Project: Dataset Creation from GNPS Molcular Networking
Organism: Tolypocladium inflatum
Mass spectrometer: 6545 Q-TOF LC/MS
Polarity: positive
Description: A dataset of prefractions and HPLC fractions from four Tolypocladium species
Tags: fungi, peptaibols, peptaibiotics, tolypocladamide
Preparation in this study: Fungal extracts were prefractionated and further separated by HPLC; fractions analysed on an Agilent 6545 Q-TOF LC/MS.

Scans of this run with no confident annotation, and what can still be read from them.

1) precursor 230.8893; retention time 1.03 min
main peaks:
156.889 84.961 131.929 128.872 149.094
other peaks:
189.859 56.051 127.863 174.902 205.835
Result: Likely inorganic or metal-containing ion.

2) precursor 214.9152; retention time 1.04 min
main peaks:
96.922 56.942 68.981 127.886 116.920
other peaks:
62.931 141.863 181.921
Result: Likely inorganic or metal-containing ion.

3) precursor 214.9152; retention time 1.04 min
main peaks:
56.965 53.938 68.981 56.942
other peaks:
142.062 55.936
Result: Likely inorganic or metal-containing ion.
